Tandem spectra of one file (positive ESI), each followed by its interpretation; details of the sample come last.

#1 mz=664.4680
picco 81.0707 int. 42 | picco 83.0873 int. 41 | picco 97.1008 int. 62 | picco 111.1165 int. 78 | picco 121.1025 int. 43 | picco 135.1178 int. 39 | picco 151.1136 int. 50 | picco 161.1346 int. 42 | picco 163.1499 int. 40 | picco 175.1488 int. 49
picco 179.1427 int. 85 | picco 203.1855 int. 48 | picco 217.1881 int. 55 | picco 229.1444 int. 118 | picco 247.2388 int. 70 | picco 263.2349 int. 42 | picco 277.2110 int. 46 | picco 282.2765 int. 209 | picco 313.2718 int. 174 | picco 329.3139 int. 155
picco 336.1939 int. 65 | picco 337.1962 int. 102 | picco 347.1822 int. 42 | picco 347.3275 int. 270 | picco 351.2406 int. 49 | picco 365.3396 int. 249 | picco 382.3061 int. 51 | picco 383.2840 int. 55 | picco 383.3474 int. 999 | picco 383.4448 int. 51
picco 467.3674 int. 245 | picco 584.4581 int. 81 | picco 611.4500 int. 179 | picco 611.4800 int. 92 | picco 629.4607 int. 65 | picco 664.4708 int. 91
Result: Low-mass fragments fit 111.1165 C8H15+, 97.1008 C7H13+. No confident formula. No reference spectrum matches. Retention 535 s.

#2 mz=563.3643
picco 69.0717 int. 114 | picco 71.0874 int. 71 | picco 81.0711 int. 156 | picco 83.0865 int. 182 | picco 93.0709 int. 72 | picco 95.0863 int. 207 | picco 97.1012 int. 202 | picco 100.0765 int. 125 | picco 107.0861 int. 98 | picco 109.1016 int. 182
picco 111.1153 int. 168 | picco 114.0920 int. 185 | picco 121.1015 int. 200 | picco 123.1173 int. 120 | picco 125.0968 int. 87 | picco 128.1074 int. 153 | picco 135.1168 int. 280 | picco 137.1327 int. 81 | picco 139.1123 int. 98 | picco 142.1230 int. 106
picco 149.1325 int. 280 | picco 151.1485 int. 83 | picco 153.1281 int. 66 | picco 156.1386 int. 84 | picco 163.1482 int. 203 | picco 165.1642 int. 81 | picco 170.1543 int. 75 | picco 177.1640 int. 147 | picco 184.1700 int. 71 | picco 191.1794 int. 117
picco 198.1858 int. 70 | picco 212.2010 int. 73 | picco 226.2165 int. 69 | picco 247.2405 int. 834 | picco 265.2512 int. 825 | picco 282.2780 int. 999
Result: Low-mass fragments fit 163.1482 C12H19+, 149.1325 C11H17+, 135.1168 C10H15+, 121.1015 C9H13+, 114.0920 C6H12NO+, 109.1016 C8H13+, 97.1012 C7H13+, 95.0863 C7H11+. No confident formula. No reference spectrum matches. Retention 537 s.

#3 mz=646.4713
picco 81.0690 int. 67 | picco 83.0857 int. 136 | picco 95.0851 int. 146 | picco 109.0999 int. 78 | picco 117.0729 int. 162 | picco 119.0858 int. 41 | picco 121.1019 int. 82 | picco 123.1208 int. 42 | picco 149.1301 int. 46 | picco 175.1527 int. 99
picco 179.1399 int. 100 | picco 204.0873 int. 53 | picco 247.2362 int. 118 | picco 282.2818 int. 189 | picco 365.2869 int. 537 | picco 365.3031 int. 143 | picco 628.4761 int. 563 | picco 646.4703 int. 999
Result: Low-mass fragments fit 121.1019 C9H13+, 119.0858 C9H11+, 95.0851 C7H11+, 83.0857 C6H11+. No confident formula. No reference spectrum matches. Retention 537 s.

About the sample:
Source given for the study: unidentified soil organisms
MS platform: TripleTOF 5600
Material: soil
Method: positive mode, TripleTOF 5600
Dataset: Nitrogen deposition soil samples
MassIVE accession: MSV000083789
